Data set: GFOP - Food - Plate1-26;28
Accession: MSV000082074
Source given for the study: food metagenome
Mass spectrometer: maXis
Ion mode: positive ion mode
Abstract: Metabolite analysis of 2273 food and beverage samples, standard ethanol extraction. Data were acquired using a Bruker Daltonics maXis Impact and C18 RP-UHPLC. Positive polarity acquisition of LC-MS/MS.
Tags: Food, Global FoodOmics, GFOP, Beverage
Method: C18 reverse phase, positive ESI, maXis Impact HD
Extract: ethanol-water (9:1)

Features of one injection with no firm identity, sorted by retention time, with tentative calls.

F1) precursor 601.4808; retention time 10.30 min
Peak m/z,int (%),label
601.4807,100,C36H66NaO5+ precursor
321.2406,39,C18H34NaO3+
322.2436,7,
599.4624,1,
-> Ion C36H66NaO5+, likely [M+Na]+ of C36H66O5; structure open.
Ranked candidates for C36H66O5 [M+Na]+: CCCCCCC(O)CC=CCCCCCCCC(=O)OC(=O)CCCCCCCC=CCC(O)CCCCCC, p=0.07; 12-[(12R)-12-hydroxyoctadec-9-enoyl]oxyoctadec-2-enoic acid, CCCCCCC(O)CC=CCCCCCCCC(=O)OC(CCCCCC)CCCCCCCCC=CC(=O)O, p=0.06; none of these, p=0.87

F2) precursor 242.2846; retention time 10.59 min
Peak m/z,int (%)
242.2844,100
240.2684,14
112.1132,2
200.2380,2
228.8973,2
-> Composition C16H36N+; not identified further.

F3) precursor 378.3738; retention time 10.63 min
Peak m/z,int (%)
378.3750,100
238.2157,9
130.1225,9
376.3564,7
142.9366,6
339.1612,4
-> Composition C25H48NO+; not identified further. A better scan would help confirm this.

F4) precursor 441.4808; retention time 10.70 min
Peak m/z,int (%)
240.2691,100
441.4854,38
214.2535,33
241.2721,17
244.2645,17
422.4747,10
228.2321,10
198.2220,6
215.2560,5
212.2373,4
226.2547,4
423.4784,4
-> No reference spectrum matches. Formula candidates: C28H61N2O+ 0.17.

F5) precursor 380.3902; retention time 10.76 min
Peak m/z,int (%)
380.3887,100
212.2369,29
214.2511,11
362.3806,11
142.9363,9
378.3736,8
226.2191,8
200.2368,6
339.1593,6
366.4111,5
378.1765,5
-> Best ion formula, uncertain: C25H50NO+.

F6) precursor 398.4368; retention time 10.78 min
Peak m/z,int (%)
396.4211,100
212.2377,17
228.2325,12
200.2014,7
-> Composition C26H56NO+; not identified further.

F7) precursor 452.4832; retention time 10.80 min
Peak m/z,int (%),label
452.4830,100,C30H62NO+ precursor
394.4063,55,C26H52NO+ loss of C4H10
256.2634,41,C16H34NO+
395.4117,11,
214.2532,8,C14H32N+
436.4554,6,
257.2656,5,
228.2323,5,C14H30NO+
258.2756,4,
284.2896,4,
230.2482,4,C14H32NO+
396.4246,4,
252.2676,4,
200.2389,3,
142.9400,3,
212.2314,3,
449.4515,3,
450.4882,3,
311.1280,2,
432.4224,2,
-> Ion C30H62NO+, likely [M+H]+ of C30H61NO; structure open.
Ranked candidates for C30H61NO [M+H]+: N-tetradecylhexadecanamide, CCCCCCCCCCCCCCCC(=O)NCCCCCCCCCCCCCC, p=0.14; N-hexadecyltetradecanamide, CCCCCCCCCCCCCCCCNC(=O)CCCCCCCCCCCCC, p=0.04; none of these, p=0.82

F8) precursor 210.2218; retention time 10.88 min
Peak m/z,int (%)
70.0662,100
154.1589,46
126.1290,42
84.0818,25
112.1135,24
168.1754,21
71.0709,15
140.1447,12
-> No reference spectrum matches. Formula: undetermined. Neutral losses: C3H6 to 168.1754, C4H8 to 154.1589. Fragments with one fitting formula: 168.1754 C11H22N+, 154.1589 C10H20N+.

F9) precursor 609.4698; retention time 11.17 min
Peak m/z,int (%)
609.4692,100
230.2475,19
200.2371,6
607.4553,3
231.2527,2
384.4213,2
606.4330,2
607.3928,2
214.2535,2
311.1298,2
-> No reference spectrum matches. Formula candidates: C31H65N2O9+ 0.10.

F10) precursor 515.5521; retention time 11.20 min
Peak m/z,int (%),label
258.2795,100,C16H36NO+
259.2833,23,
230.2478,15,C14H32NO+
200.2402,10,
286.3105,7,C18H40NO+
240.2687,4,
-> Best ion formula, uncertain: C32H71N2O2+.

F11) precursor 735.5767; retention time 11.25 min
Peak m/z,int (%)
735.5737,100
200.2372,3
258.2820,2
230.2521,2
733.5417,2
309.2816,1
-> Composition C42H80NaO8+; not identified further. Another ion of the same compound would help confirm this.

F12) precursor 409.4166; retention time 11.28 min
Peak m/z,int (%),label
368.3898,100,C24H50NO+ loss of C2H3N
369.3928,30,
214.2166,15,C13H28NO+
186.1849,13,C11H24NO+
350.3792,11,C24H48N+ loss of C2H5NO
212.2370,9,C14H30N+
240.2700,8,C16H34N+
210.2226,7,C14H28N+
238.2544,5,C16H32N+
252.2702,4,C17H34N+
351.3801,4,
224.2383,3,
-> Best ion formula, uncertain: C26H53N2O+.

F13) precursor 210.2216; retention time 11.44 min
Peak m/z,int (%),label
70.0658,100,C4H8N+
126.1279,36,C8H16N+ loss of C6H12
154.1613,33,
84.0806,24,C5H10N+
140.1429,23,C9H18N+ loss of C5H10
112.1119,19,C7H14N+ loss of C7H14
210.2211,16,C14H28N+ precursor
-> Ion C14H28N+, likely [M+H]+ of C14H27N; structure open.

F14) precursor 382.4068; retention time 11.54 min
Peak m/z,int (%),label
212.2381,100,C14H30N+
382.4042,59,C25H52NO+ precursor
364.3940,16,C25H50N+ loss of H2O
216.2325,13,C13H30NO+
339.1609,11,
198.2209,10,
142.9383,10,
200.2389,9,
200.2002,8,
366.4138,7,
97.1030,7,
228.2308,7,
213.2441,7,
85.1022,5,C6H13+
238.2527,5,C16H32N+
340.1619,5,
210.2216,5,C14H28N+
242.2422,5,
-> Best ion formula, uncertain: C25H52NO+. The call may need more than this one scan.
Ranked candidates for C25H51NO [M+H]+: N-dodecyl-N-methyldodecanamide, CCCCCCCCCCCCN(C)C(=O)CCCCCCCCCCC, p=0.22; N-dodecyltridecanamide, CCCCCCCCCCCCNC(=O)CCCCCCCCCCCC, p=0.04; none of these, p=0.74

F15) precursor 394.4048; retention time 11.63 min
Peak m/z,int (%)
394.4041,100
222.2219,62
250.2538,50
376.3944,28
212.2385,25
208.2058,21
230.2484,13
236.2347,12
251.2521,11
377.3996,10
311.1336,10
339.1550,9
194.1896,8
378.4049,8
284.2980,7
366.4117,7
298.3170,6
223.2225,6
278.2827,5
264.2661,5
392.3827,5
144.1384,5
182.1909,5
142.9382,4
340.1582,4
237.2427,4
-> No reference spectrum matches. Formula candidates: C26H52NO+ 0.95. The first would be C26H51NO as [M+H]+. Under C26H52NO+: fragment formulas: 376.3944 C26H50N+, 366.4117 C25H52N+, 250.2538 C17H32N+, 230.2484 C14H32NO+, 222.2219 C15H28N+, 212.2385 C14H30N+, 208.2058 C14H26N+, 182.1909 C12H24N+, 144.1384 C8H18NO+. Neutral losses: H2O to 376.3944.

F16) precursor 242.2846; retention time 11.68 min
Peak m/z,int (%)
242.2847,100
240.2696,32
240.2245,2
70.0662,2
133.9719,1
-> Composition C16H36N+; not identified further.

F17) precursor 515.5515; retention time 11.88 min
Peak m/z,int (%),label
258.2794,100,C16H36NO+
259.2832,19,
230.2483,14,C14H32NO+
286.3124,6,
200.2384,5,C13H30N+
311.1294,3,
-> Best ion formula, uncertain: C32H71N2O2+.

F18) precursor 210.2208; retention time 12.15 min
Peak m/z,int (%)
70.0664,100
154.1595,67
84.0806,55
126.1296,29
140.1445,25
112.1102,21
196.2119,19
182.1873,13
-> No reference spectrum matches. Formula: undetermined. Fragments with one fitting formula: 154.1595 C10H20N+, 84.0806 C5H10N+.

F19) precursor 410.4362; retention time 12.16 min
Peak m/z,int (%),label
410.4368,100,C27H56NO+ precursor
240.2688,21,C16H34N+
212.2381,18,C14H30N+
244.2601,5,
142.9394,3,
394.4469,3,
230.2445,2,
242.2496,2,
-> Best ion formula, uncertain: C27H56NO+.
